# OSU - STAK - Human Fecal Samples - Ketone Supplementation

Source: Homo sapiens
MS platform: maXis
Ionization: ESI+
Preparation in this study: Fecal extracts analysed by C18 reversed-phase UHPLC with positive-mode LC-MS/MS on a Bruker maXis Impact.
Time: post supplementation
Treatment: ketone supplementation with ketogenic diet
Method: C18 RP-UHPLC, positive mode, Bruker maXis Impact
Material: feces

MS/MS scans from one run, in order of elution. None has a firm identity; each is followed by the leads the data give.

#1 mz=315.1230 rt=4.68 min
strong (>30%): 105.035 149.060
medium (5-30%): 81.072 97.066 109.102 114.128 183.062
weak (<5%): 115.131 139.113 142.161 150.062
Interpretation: [M+H]+ of C18H18O5, probably Diethylene glycol dibenzoate, O=C(OCCOCCOC(=O)c1ccccc1)c1ccccc1. A better scan would help confirm this. Confidence 0.86.
Chance of each structure for C18H18O5 [M+H]+: Diethylene glycol dibenzoate, O=C(OCCOCCOC(=O)c1ccccc1)c1ccccc1: 86%; not listed: 14%
Peak formulas, by exact mass: 97.066 C6H9O+; 149.060 C9H9O2+ (*CCOC(=O)c1ccccc1)

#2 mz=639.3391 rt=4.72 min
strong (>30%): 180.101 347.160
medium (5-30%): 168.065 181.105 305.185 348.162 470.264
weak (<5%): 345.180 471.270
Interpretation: Ion C34H47N4O8+, likely [M+H]+ of C34H46N4O8; structure open. Likely class: Tetrapyrroles and derivatives. Confidence 0.77.
Peak formulas, by exact mass: 168.065 C8H10NO3+; 180.101 C10H14NO2+; 305.185 C17H25N2O3+; 347.160 C18H23N2O5+; 470.264 C26H36N3O5+

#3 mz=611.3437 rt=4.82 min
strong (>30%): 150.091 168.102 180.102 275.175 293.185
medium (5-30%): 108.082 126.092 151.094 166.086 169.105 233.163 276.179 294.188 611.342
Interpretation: Tentative composition C33H47N4O7+. Likely class: Tetrapyrroles and derivatives. Confidence 0.85.
Peak formulas, by exact mass: 126.092 C7H12NO+; 150.091 C9H12NO+; 166.086 C9H12NO2+; 168.102 C9H14NO2+; 180.102 C10H14NO2+; 275.175 C16H23N2O2+; 293.185 C16H25N2O3+; 611.342 C33H47N4O7+ precursor

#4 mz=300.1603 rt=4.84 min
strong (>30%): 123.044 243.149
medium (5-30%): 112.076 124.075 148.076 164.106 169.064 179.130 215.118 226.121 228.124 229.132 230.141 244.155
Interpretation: Tentative composition C18H22NO3+. Much of the strong signal is not assigned to this ion.

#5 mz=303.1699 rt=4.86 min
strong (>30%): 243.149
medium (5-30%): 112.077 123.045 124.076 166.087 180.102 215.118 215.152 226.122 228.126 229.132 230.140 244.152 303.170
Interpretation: [M+H]+ of C17H22N2O3; a weak lead is CCC1=C(C)C(=O)NC1=Cc1[nH]c(C)c(CCC(=O)O)c1C or something close to it. Likely class: Tetrapyrroles and derivatives. Confidence 0.52.
Chance of each structure for C17H22N2O3 [M+H]+: CCC1=C(C)C(=O)NC1=Cc1[nH]c(C)c(CCC(=O)O)c1C: 20%; CCC1=C(CC)C(=Cc2[nH]cc(CCC(=O)O)c2C)NC1=O: 4%; CCC1=C(C)C(=O)NC1=Cc1cc(C)c(CCCC(=O)O)[nH]1: 3%; not listed: 73%
Peak formulas, by exact mass: 123.045 C7H7O2+; 124.076 C7H10NO+; 166.087 C9H12NO2+; 180.102 C10H14NO2+; 215.118 C13H15N2O+ (loss of C4H8O2); 226.122 C15H16NO+ (loss of C2H7NO2); 228.126 C14H16N2O+•; 229.132 C14H17N2O+ (loss of C3H6O2); 230.140 C14H18N2O+•; 243.149 C15H19N2O+ (loss of C2H4O2); 303.170 C17H23N2O3+ precursor

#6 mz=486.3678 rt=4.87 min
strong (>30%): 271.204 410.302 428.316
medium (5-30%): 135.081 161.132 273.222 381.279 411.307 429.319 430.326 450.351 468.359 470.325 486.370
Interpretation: Tentative composition C29H48N3O3+. Confidence 0.60.
Peak formulas, by exact mass: 135.081 C9H11O+; 161.132 C12H17+; 273.222 C19H29O+; 381.279 C26H37O2+; 428.316 C27H42NO3+ (loss of C2H6N2); 468.359 C29H46N3O2+ (loss of H2O); 486.370 C29H48N3O3+ precursor

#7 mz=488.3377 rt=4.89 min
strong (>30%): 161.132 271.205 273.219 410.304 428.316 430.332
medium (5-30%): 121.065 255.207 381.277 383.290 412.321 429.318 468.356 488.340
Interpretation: Ion C29H46NO5+, likely [M+H]+ of C29H45NO5; structure open. Likely class: Steroids and steroid derivatives. Confidence 0.88.
Chance of each structure for C29H45NO5 [M+H]+: CC(=O)OC1CCC2(C)C(CCC3C2CCC2(C)C3CC3OC4(OCC(C)CC4=NO)C(C)C32)C1: 16%; CC(=O)OC1CCC2(C)C(CCC3C2CCC2(C)C3CC3OC4(CC(C)CO4)C(=NO)C(C)C32)C1: 5%; not listed: 79%
Peak formulas, by exact mass: 121.065 C8H9O+; 161.132 C12H17+; 271.205 C19H27O+; 381.277 C26H37O2+; 410.304 C27H40NO2+ (loss of C2H6O3); 412.321 C27H42NO2+ (loss of C2H4O3); 428.316 C27H42NO3+ (loss of C2H4O2); 430.332 C27H44NO3+ (loss of C2H2O2); 488.340 C29H46NO5+ precursor

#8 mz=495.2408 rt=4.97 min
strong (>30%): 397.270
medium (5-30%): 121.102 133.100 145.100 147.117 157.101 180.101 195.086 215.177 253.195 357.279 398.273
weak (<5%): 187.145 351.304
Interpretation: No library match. No confident formula. By mass alone: 157.101 C12H13+, 147.117 C11H15+, 121.102 C9H13+.

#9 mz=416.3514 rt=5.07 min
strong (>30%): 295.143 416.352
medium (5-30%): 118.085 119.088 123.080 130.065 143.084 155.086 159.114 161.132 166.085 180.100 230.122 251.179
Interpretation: Tentative composition C27H46NO2+.

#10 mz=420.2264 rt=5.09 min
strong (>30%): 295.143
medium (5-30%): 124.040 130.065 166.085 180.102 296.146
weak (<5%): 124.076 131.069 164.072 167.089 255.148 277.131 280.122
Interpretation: Tentative composition C25H30N3O3+. Confidence 0.61.
Peak formulas, by exact mass: 130.065 C9H8N+; 166.085 C9H12NO2+; 180.102 C10H14NO2+; 295.143 C18H19N2O2+

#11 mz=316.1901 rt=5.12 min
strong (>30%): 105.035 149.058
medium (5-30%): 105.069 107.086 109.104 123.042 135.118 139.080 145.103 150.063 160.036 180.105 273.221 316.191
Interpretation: Tentative composition C19H26NO3+. A better scan would help confirm this. Much of the strong signal is not assigned to this ion.

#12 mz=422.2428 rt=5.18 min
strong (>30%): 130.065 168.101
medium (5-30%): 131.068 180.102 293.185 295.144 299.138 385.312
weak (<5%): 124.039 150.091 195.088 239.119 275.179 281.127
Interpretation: Ion C25H32N3O3+, likely [M+H]+ of C25H31N3O3; structure open. Confidence 0.86.
Peak formulas, by exact mass: 130.065 C9H8N+; 168.101 C9H14NO2+; 180.102 C10H14NO2+; 281.127 C17H17N2O2+; 293.185 C16H25N2O3+; 295.144 C18H19N2O2+; 299.138 C17H19N2O3+

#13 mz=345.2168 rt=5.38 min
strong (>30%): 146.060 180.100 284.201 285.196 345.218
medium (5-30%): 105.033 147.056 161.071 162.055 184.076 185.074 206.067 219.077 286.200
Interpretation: Ion C20H29N2O3+, likely [M+H]+ of C20H28N2O3; structure open. Confidence 0.83.
Peak formulas, by exact mass: 105.033 C7H5O+; 146.060 C9H8NO+; 161.071 C9H9N2O+; 162.055 C9H8NO2+; 184.076 C12H10NO+; 219.077 C11H11N2O3+; 284.201 C19H26NO+ (loss of CH3NO2); 285.196 C18H25N2O+ (loss of C2H4O2); 345.218 C20H29N2O3+ precursor

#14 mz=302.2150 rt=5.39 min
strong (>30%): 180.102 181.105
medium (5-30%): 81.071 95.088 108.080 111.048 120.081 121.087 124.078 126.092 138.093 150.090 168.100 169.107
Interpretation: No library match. No confident formula. By mass alone: 126.092 C7H12NO+.

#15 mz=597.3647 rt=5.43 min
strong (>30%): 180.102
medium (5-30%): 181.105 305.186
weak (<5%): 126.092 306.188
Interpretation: [M+H]+ of C33H48N4O6, probably Stercobilinogen, CCC1C(=O)NC(Cc2[nH]c(Cc3[nH]c(CC4NC(=O)C(C)C4CC)c(C)c3CCC(=O)O)c(CCC(=O)O)c2C)C1C. Likely class: Tetrapyrroles and derivatives. Confidence 0.72.
Chance of each structure for C33H48N4O6 [M+H]+: Stercobilinogen, CCC1C(=O)NC(Cc2[nH]c(Cc3[nH]c(CC4NC(=O)C(C)C4CC)c(C)c3CCC(=O)O)c(CCC(=O)O)c2C)C1C: 72%; not listed: 28%
Peak formulas, by exact mass: 126.092 C7H12NO+; 180.102 C10H14NO2+; 305.186 C17H25N2O3+

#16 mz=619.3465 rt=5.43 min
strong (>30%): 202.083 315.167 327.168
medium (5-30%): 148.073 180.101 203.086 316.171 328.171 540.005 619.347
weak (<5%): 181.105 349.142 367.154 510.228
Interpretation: Tentatively Stercobilinogen, CCC1C(=O)NC(Cc2[nH]c(Cc3[nH]c(CC4NC(=O)C(C)C4CC)c(C)c3CCC(=O)O)c(CCC(=O)O)c2C)C1C (C33H48N4O6, [M+Na]+). Confidence 0.70.
Chance of each structure for C33H48N4O6 [M+Na]+: Stercobilinogen, CCC1C(=O)NC(Cc2[nH]c(Cc3[nH]c(CC4NC(=O)C(C)C4CC)c(C)c3CCC(=O)O)c(CCC(=O)O)c2C)C1C: 70%; not listed: 30%
Peak formulas, by exact mass: 148.073 C7H11NNaO+; 180.101 C10H14NO2+; 367.154 C22H23O5+; 619.347 C33H48N4NaO6+ precursor

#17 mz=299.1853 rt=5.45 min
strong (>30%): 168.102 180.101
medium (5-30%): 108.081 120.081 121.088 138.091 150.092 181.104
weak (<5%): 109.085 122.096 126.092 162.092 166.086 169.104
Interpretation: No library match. No confident formula. By mass alone: 150.092 C9H12NO+, 138.091 C8H12NO+, 120.081 C8H10N+, 108.081 C7H10N+.

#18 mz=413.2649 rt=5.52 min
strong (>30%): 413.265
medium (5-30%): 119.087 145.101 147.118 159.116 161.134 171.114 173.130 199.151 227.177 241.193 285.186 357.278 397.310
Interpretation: Ion C24H38NaO4+, likely [M+Na]+ of C24H38O4; structure open. Likely class: Steroids and steroid derivatives. Confidence 0.84.
Chance of each structure for C24H38O4 [M+Na]+: Apocholic acid, CC(CCC(=O)O)C1CCC2=C3CCC4CC(O)CCC4(C)C3CC(O)C21C: 47%; not listed: 53%
Peak formulas, by exact mass: 145.101 C11H13+; 159.116 C12H15+; 285.186 C19H25O2+; 413.265 C24H38NaO4+ precursor

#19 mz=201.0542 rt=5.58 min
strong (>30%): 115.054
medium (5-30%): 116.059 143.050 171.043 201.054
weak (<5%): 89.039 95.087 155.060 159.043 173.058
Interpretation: Ion C12H9O3+, likely [M+H]+ of C12H8O3; structure open. A better scan would help confirm this. Confidence 0.76.
Peak formulas, by exact mass: 115.054 C9H7+ (loss of C3H2O3); 171.043 C11H7O2+ (loss of CH2O); 201.054 C12H9O3+ precursor

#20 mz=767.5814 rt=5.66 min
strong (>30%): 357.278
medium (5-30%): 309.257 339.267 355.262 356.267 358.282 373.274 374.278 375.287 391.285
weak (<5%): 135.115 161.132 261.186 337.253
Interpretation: [M+H]+ of C48H78O7; a weak lead is CC(CCC(=O)OC1CCC2(C)C(C1)CC(O)C1C2CCC2(C)C(C(C)CCC(=O)O)CCC12)C1CCC2C3C(O)CC4CC(O)CCC4(C)C3CCC12C or something close to it. Likely class: Steroids and steroid derivatives. Confidence 0.52.
Chance of each structure for C48H78O7 [M+H]+: CC(CCC(=O)OC1CCC2(C)C(CCC3C2CC(O)C2(C)C(C(C)CCC(=O)O)CCC32)C1)C1CCC2C3CCC4CC(O)CCC4(C)C3CC(O)C12C: 10%; CC(CCC(=O)OC1CCC2(C)C(C1)CC(O)C1C2CCC2(C)C(C(C)CCC(=O)O)CCC12)C1CCC2C3C(O)CC4CC(O)CCC4(C)C3CCC12C: 10%; CC(CCC(=O)O)C1CCC2C3C(O)CC4CC(OC(=O)CCC(C)C5CCC6C7CCC8CC(O)CCC8(C)C7CC(O)C56C)CCC4(C)C3CCC12C: 4%; CC(CCC(=O)OC1CCC2(C)C(CCC3C2CC(O)C2(C)C(C(C)CCC(=O)O)CCC32)C1)C1CCC2C3C(O)CC4CC(O)CCC4(C)C3CCC12C: 3%; not listed: 73%
Peak formulas, by exact mass: 309.257 C23H33+; 339.267 C24H35O+; 355.262 C24H35O2+; 357.278 C24H37O2+; 373.274 C24H37O3+; 391.285 C24H39O4+

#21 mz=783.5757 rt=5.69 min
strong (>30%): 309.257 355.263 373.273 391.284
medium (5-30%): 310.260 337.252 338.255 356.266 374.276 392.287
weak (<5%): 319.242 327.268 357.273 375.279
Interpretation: [M+H]+ of C48H78O8; a weak lead is CC(CCC(=O)O)C1CCC2C3C(O)CC4CC(OC(=O)CCC(C)C5CCC6C7C(O)CC8CC(O)CCC8(C)C7CC(O)C56C)CCC4(C)C3CCC12C or something close to it. A better scan would help confirm this. Confidence 0.51.
Chance of each structure for C48H78O8 [M+H]+: CC(CCC(=O)O)C1CCC2C3C(O)CC4CC(OC(=O)CCC(C)C5CCC6C7C(O)CC8CC(O)CCC8(C)C7CC(O)C56C)CCC4(C)C3CCC12C: 27%; CC(CCC(=O)OC1CCC2(C)C(C1)CC(O)C1C2CC(O)C2(C)C(C(C)CCC(=O)O)CCC12)C1CCC2C3CCC4CC(O)CCC4(C)C3CC(O)C12C: 7%; CC(CCC(=O)OC1CCC2(C)C(C1)CC(O)C1C2CC(O)C2(C)C(C(C)CCC(=O)O)CCC12)C1CCC2C3C(O)CC4CC(O)CCC4(C)C3CCC12C: 5%; not listed: 61%
Peak formulas, by exact mass: 309.257 C23H33+; 337.252 C24H33O+; 355.263 C24H35O2+; 373.273 C24H37O3+; 391.284 C24H39O4+

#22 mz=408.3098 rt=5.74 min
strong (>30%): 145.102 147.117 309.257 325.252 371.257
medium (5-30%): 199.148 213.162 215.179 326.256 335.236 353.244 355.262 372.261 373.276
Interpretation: Likely 12-Ketolithocholic acid, CC(CCC(=O)O)C1CCC2C3CCC4CC(O)CCC4(C)C3CC(=O)C12C or a close isomer (C24H38O4, [M+NH4]+). Likely class: Steroids and steroid derivatives. Confidence 0.87.
Chance of each structure for C24H38O4 [M+NH4]+: 12-Ketolithocholic acid, CC(CCC(=O)O)C1CCC2C3CCC4CC(O)CCC4(C)C3CC(=O)C12C: 40%; 7alpha-hydroxy-3-oxo-5beta-cholan-24-oate, CC(CCC(=O)O)C1CCC2C3C(O)CC4CC(=O)CCC4(C)C3CCC12C: 8%; 7beta-Hydroxy-12-oxo-5beta-cholan-24-oic Acid, CC(CCC(=O)O)C1CCC2C3C(O)CC4CCCCC4(C)C3CC(=O)C12C: 5%; CC(CCC(=O)O)C1CCC2C3CC(=O)C4CC(O)CCC4(C)C3CCC12C: 3%; not listed: 44%
Peak formulas, by exact mass: 145.102 C11H13+; 147.117 C11H15+; 199.148 C15H19+; 215.179 C16H23+; 309.257 C23H33+ (loss of CH9NO4); 325.252 C23H33O+ (loss of CH9NO3); 355.262 C24H35O2+ (loss of 2 H2O + NH3)

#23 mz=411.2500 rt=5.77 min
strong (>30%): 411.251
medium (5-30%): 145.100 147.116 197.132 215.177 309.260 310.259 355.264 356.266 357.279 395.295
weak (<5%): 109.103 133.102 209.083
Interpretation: Tentative composition C24H36NaO4+.

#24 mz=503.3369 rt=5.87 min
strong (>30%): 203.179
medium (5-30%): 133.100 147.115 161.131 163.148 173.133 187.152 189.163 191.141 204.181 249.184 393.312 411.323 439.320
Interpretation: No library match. No confident formula. Neutral losses: CH2O2 + H2O to 439.320. By mass alone: 173.133 C13H17+, 163.148 C12H19+.

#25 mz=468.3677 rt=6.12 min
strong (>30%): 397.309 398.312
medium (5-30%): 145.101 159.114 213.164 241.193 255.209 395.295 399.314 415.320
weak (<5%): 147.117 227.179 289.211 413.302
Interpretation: Ion C27H50NO5+, likely [M+NH4]+ of C27H46O5; structure open. Likely class: Steroids and steroid derivatives. A better scan would help confirm this. Confidence 0.74.
Peak formulas, by exact mass: 145.101 C11H13+; 147.117 C11H15+; 213.164 C16H21+; 227.179 C17H23+; 397.309 C27H41O2+ (loss of H9NO3); 415.320 C27H43O3+ (loss of 2 H2O + NH3)

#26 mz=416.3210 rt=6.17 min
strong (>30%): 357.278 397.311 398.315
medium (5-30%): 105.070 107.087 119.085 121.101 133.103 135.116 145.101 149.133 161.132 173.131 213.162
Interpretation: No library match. No confident formula. By mass alone: 161.132 C12H17+, 149.133 C11H17+, 145.101 C11H13+, 135.116 C10H15+, 121.101 C9H13+, 119.085 C9H11+, 105.070 C8H9+.

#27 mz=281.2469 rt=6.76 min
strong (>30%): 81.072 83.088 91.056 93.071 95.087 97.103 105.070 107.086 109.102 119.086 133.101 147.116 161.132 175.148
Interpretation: Ion formula C18H33O2+; adduct and structure open. Likely class: Fatty Acyls. Confidence 1.00.
Peak formulas, by exact mass: 105.070 C8H9+; 107.086 C8H11+; 109.102 C8H13+; 119.086 C9H11+; 133.101 C10H13+; 147.116 C11H15+

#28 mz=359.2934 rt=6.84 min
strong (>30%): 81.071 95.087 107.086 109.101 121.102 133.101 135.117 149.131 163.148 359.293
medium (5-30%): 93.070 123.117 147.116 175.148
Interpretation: Tentatively Lithocholic acid, CC(CCC(=O)O)C1CCC2C3CCC4CC(O)CCC4(C)C3CCC12C (C24H40O3, [M+H-H2O]+). Likely class: Steroids and steroid derivatives. Confidence 0.60.
Chance of each structure for C24H40O3 [M+H-H2O]+: Lithocholic acid, CC(CCC(=O)O)C1CCC2C3CCC4CC(O)CCC4(C)C3CCC12C: 60%; CC(CCC(=O)O)C1CCC2C3CCC4CCCC(O)C4(C)C3CCC12C: 4%; 7alpha-Hydroxy-5beta-cholan-24-oic Acid, CC(CCC(=O)O)C1CCC2C3C(O)CC4CCCCC4(C)C3CCC12C: 3%; not listed: 33%
Peak formulas, by exact mass: 93.070 C7H9+; 107.086 C8H11+; 109.101 C8H13+; 121.102 C9H13+; 123.117 C9H15+; 133.101 C10H13+; 135.117 C10H15+; 147.116 C11H15+; 163.148 C12H19+; 175.148 C13H19+; 359.293 C24H39O2+ precursor

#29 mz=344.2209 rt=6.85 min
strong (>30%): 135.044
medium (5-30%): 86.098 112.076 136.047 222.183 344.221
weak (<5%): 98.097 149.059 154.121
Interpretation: Ion C21H30NO3+, likely [M+H]+ of C21H29NO3; structure open. A better scan would help confirm this. Confidence 0.75.
Chance of each structure for C21H29NO3 [M+H]+: Piperolein B, O=C(CCCCCCC=Cc1ccc2c(c1)OCO2)N1CCCCC1: 22%; not listed: 78%
Peak formulas, by exact mass: 112.076 C6H10NO+; 135.044 C8H7O2+; 344.221 C21H30NO3+ precursor
